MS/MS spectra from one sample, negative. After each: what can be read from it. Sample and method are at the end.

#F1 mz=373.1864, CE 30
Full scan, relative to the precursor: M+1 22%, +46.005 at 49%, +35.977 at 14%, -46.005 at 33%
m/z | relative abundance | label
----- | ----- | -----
367.7368 | 249 | 
264.7444 | 245 | 
154.2039 | 248 | 
87.0089 | 254 | C3H3O3-
59.0137 | 999 | C2H3O2-
53.9920 | 245 | 
ID: Best ion formula, uncertain: C18H29O8-. Retention 1672 s.

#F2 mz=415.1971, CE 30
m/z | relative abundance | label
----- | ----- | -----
357.1154 | 251 | 
200.8905 | 223 | 
173.0464 | 230 | C7H9O5-
90.9348 | 222 | 
59.0139 | 999 | C2H3O2-
52.0530 | 232 | 
ID: Best ion formula, uncertain: C20H31O9-. This scan alone may not settle the call. The spectrum may be mixed. Retention 1670 s.

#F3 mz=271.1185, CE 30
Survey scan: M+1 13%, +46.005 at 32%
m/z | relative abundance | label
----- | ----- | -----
271.1195 | 999 | C13H19O6- (precursor)
211.9180 | 309 | 
183.1029 | 383 | C10H15O3- loss of C3H4O3
87.0087 | 650 | C3H3O3-
ID: Composition C13H19O6-; not identified further. This scan alone may not settle the call. Retention 1672 s.

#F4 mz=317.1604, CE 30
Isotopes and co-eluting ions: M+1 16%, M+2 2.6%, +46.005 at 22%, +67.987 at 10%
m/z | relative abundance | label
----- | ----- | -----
317.1600 | 130 | C15H25O7- (precursor)
257.1046 | 174 | 
235.9737 | 260 | 
234.9767 | 298 | 
141.0167 | 220 | 
99.0450 | 303 | C5H7O2-
87.0088 | 239 | C3H3O3-
59.0138 | 999 | C2H3O2-
57.0343 | 118 | C3H5O-
ID: Best ion formula, uncertain: C15H25O7-. Retention 1672 s.

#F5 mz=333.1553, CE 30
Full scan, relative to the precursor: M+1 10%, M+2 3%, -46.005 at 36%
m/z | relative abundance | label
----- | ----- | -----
186.1602 | 221 | 
113.0606 | 335 | C6H9O2-
101.1237 | 274 | 
87.0090 | 525 | C3H3O3-
59.0138 | 999 | C2H3O2-
ID: Best ion formula, uncertain: C15H25O8-. Retention 1672 s.

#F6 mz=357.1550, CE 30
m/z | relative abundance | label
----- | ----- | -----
245.7224 | 379 | 
143.0725 | 322 | 
87.0087 | 566 | C3H3O3-
59.0139 | 999 | C2H3O2-
ID: Best ion formula, uncertain: C17H25O8-. The spectrum may be mixed. Retention 1670 s.

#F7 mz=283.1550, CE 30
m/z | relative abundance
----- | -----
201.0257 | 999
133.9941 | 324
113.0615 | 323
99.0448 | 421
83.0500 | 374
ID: Best ion formula, uncertain: C15H23O5-. This scan alone may not settle the call. The spectrum may be mixed. Retention 1670 s.

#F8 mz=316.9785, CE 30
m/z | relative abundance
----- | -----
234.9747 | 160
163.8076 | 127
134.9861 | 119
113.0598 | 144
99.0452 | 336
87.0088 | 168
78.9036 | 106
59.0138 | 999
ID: Probably not a sample metabolite as such: salt cluster ion, C2H11O9Na6-. The spectrum may be mixed. Retention 1671 s.

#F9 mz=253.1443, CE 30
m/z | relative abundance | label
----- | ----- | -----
249.7767 | 313 | 
209.1555 | 999 | C13H21O2- loss of CO2
151.0746 | 247 | 
ID: Ion C14H21O4-, likely [M-H]- of C14H22O4; structure open. The spectrum may be mixed. Retention 1671 s.
Possible structures for C14H22O4 [M-H]- (probability): C=C1C(=O)OC(CCCCCCCC)C1C(=O)O 0.26 | 4-methyl-2-octyl-5-oxo-2H-furan-3-carboxylic acid, CCCCCCCCC1OC(=O)C(C)=C1C(=O)O 0.03 | none of these 0.71

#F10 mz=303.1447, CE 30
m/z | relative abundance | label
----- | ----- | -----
87.0088 | 678 | C3H3O3-
86.0725 | 187 | 
59.0138 | 999 | C2H3O2-
ID: Best ion formula, uncertain: C14H23O7-. The spectrum may be mixed. Retention 1670 s.

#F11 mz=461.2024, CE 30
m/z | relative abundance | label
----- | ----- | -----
425.7284 | 249 | 
164.8275 | 215 | 
121.0667 | 193 | C8H9O-
87.0086 | 264 | C3H3O3-
61.9883 | 217 | 
59.0138 | 999 | C2H3O2-
ID: Best ion formula, uncertain: C21H33O11-. The spectrum may be mixed. Retention 1671 s.

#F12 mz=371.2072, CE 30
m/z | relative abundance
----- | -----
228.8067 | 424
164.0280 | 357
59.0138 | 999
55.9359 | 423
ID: Best ion formula, uncertain: C19H31O7-. The spectrum may be mixed. Retention 1671 s.

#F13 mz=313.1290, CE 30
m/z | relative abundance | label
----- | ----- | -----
307.6648 | 314 | 
284.7565 | 261 | 
132.9860 | 352 | 
59.0140 | 999 | C2H3O2-
ID: Best ion formula, uncertain: C15H21O7-. This scan alone may not settle the call. The spectrum may be mixed. Retention 1671 s.

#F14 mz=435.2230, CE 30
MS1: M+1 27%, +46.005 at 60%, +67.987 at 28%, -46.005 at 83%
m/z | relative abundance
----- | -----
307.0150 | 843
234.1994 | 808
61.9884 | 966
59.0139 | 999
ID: Best ion formula, uncertain: C20H35O10-. This scan alone may not settle the call. Much of the strong signal is not assigned to this ion. Retention 1671 s.

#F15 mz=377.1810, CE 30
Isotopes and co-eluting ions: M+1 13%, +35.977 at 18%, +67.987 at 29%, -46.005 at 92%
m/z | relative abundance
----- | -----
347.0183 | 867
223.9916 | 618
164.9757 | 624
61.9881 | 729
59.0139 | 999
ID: Best ion formula, uncertain: C17H29O9-. Much of the strong signal is not assigned to this ion. Retention 1672 s.

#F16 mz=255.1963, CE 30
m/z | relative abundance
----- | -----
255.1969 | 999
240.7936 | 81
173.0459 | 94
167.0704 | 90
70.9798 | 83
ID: Best ion formula, uncertain: C15H27O3-. This scan alone may not settle the call. The spectrum may be mixed. Retention 1672 s.

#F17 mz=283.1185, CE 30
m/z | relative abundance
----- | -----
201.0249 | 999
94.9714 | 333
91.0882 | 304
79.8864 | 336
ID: Best ion formula, uncertain: C14H19O6-. This scan alone may not settle the call. The spectrum may be mixed. Retention 1671 s.

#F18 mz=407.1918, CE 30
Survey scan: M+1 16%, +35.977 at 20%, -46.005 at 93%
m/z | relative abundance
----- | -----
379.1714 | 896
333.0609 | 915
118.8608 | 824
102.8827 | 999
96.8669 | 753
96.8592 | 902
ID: Best ion formula, uncertain: C18H31O10-. This scan alone may not settle the call. Much of the strong signal is not assigned to this ion. Retention 1670 s.

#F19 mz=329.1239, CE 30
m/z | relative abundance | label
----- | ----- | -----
299.8749 | 266 | 
169.8005 | 258 | 
87.0088 | 414 | C3H3O3-
59.0138 | 999 | C2H3O2-
ID: Best ion formula, uncertain: C15H21O8-. The spectrum may be mixed. Retention 1670 s.

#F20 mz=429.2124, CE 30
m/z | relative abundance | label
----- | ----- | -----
292.3573 | 301 | 
274.7762 | 318 | 
123.9564 | 294 | 
113.0608 | 367 | C6H9O2-
59.0139 | 999 | C2H3O2-
ID: Best ion formula, uncertain: C21H33O9-. The spectrum may be mixed. Retention 1672 s.

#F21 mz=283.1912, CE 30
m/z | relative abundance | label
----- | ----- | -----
283.1944 | 756 | C16H27O4- (precursor)
201.0251 | 999 | 
83.0503 | 648 | C5H7O-
59.0139 | 449 | C2H3O2-
57.0346 | 447 | C3H5O-
ID: Best ion formula, uncertain: C16H27O4-. The spectrum may be mixed. Retention 1670 s.

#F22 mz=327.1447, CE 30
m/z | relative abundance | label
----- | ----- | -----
315.3247 | 569 | 
97.0655 | 555 | C6H9O-
59.0137 | 999 | C2H3O2-
54.9468 | 557 | 
ID: Best ion formula, uncertain: C16H23O7-. The spectrum may be mixed. Retention 1671 s.

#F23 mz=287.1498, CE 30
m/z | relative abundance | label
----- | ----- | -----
234.9895 | 139 | 
205.0000 | 129 | 
196.9710 | 128 | 
182.1048 | 115 | 
132.8821 | 133 | 
59.0138 | 999 | C2H3O2-
ID: Best ion formula, uncertain: C14H23O6-. The spectrum may be mixed. Retention 1671 s.

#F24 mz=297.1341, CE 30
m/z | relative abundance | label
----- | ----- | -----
121.0294 | 999 | C7H5O2-
59.0138 | 801 | C2H3O2-
54.9809 | 515 | 
ID: Best ion formula, uncertain: C15H21O6-. The spectrum may be mixed. Retention 1671 s.

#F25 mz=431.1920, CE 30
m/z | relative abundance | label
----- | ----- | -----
405.7008 | 393 | 
143.0720 | 455 | C7H11O3-
87.0090 | 518 | C3H3O3-
59.0138 | 999 | C2H3O2-
ID: Best ion formula, uncertain: C20H31O10-. The spectrum may be mixed. Retention 1671 s.

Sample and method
Organism: Caenorhabditis elegans
MS platform: Thermo Orbitrap ID-X Tribrid
Sample: time: day 1 adult; genotype: osm-8(dr170) mutant; method: negative mode lipidomics, C18; material: whole worms (day 1 adults); medium: NGM plates with OP50, 51 mM NaCl; sample source: C.Elegans tissue
Dataset: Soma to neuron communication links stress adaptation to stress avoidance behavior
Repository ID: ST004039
